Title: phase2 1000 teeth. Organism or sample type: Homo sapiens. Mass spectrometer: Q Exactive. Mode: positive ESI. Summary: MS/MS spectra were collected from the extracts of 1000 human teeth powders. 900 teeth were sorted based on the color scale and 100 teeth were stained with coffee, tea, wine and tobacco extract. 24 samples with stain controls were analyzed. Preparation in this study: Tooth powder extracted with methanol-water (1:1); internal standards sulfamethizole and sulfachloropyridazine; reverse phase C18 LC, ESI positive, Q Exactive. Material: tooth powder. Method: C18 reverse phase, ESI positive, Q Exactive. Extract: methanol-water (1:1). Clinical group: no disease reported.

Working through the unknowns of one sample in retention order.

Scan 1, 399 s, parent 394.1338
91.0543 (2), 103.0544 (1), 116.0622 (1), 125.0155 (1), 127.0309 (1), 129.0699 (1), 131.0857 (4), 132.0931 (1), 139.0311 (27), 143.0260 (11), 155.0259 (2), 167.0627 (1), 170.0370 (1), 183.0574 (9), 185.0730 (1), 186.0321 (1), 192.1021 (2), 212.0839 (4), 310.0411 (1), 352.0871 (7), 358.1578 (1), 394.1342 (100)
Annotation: Ranked ion formulas (unconfirmed): C21H26Cl2NO2+, score 0.26. Precursor loses C3H6 to 352.0871. By mass alone: 131.0857 C10H11+, 91.0543 C7H7+.

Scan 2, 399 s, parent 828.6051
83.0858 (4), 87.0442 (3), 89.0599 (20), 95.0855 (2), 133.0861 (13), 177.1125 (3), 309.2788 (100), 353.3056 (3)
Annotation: [M+NH4]+ of C42H82O14; a weak lead is CCCCCCCCC=CCCCCCCCC(=O)OCCOCCOCCOCCOCCOCCOCCOCCOCCOCCOCCOCCO or something close to it. Estimated probability 0.68.
Candidates for C42H82O14 [M+NH4]+, with the chance of each: CCCCCCCCC=CCCCCCCCC(=O)OCCOCCOCCOCCOCCOCCOCCOCCOCCOCCOCCOCCO: 68%; none of these: 32%
Peak formulas, by exact mass: m/z 89.0599 C4H9O2+; m/z 133.0861 C6H13O3+; m/z 309.2788 C20H37O2+

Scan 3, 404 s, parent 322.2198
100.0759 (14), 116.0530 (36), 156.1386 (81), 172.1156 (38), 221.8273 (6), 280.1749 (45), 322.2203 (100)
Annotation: Ion formula probably C19H32NOS+. Estimated probability 0.84.
Peak formulas, by exact mass: m/z 100.0759 C5H10NO+; m/z 116.0530 C5H10NS+; m/z 156.1386 C9H18NO+; m/z 172.1156 C9H18NS+; m/z 322.2203 C19H32NOS+ precursor

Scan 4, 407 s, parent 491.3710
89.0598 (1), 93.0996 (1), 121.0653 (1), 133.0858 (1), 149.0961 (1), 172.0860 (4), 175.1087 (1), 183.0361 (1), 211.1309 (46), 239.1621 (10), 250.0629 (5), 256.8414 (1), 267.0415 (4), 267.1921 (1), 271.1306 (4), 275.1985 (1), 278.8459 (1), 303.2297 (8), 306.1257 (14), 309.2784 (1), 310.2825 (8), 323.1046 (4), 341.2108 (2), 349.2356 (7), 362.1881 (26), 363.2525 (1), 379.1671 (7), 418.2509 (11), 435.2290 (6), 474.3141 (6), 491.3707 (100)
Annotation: Ion formula probably C28H52NaO5+.

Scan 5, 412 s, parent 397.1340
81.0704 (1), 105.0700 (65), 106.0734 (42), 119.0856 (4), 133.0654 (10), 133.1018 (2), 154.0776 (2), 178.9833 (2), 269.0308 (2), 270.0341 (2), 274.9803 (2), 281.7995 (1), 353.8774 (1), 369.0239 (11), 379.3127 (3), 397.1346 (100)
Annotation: By mass alone: 119.0856 C9H11+, 105.0700 C8H9+.

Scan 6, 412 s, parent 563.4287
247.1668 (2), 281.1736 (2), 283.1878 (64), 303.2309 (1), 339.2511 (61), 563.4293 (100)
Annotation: Ion formula probably C32H60NaO6+. Estimated probability 0.67.
Peak formulas, by exact mass: m/z 283.1878 C14H28NaO4+; m/z 339.2511 C18H36NaO4+; m/z 563.4293 C32H60NaO6+ precursor

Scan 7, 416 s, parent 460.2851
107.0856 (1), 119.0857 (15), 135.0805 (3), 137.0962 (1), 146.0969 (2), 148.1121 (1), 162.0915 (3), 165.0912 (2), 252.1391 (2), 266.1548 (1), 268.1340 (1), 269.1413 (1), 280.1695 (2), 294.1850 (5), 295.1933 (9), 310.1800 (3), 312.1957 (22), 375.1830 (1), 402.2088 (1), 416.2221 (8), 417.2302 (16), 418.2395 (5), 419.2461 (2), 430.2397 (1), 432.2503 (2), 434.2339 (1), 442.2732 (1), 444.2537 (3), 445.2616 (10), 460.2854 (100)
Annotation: Ion formula probably C30H38NO3+. A better scan would help confirm this. Estimated probability 0.71.
Peak formulas, by exact mass: m/z 107.0856 C8H11+; m/z 119.0857 C9H11+; m/z 135.0805 C9H11O+; m/z 137.0962 C9H13O+; m/z 146.0969 C10H12N+; m/z 148.1121 C10H14N+; m/z 162.0915 C10H12NO+; m/z 165.0912 C10H13O2+; m/z 252.1391 C17H18NO+; m/z 280.1695 C19H22NO+; m/z 294.1850 C20H24NO+; m/z 295.1933 C20H25NO+•; m/z 310.1800 C20H24NO2+; m/z 312.1957 C20H26NO2+; m/z 416.2221 C27H30NO3+ (loss of C3H8); m/z 417.2302 C27H31NO3+•; m/z 418.2395 C27H32NO3+ (loss of C3H6); m/z 442.2732 C30H36NO2+ (loss of H2O); m/z 444.2537 C29H34NO3+ (loss of CH4); m/z 445.2616 C29H35NO3+•; m/z 460.2854 C30H38NO3+ precursor

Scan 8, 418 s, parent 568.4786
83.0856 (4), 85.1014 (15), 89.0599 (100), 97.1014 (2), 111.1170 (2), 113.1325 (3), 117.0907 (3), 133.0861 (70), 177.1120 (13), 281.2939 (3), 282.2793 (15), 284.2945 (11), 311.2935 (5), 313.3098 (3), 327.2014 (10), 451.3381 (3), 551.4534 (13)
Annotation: [M+NH4]+ of C30H62O8; a weak lead is CCCCCCCCCCCCCCCCOCCOCCOCCOCCOCCOCCOCCO or something close to it. Class: Organooxygen compounds. Estimated probability 0.69.
Candidates for C30H62O8 [M+NH4]+, with the chance of each: CCCCCCCCCCCCCCCCOCCOCCOCCOCCOCCOCCOCCO: 69%; none of these: 31%
Peak formulas, by exact mass: m/z 83.0856 C6H11+; m/z 85.1014 C6H13+; m/z 282.2793 C18H36NO+; m/z 284.2945 C18H38NO+; m/z 311.2935 C20H39O2+; m/z 327.2014 C14H31O8+; m/z 551.4534 C30H63O8+ (loss of NH3)
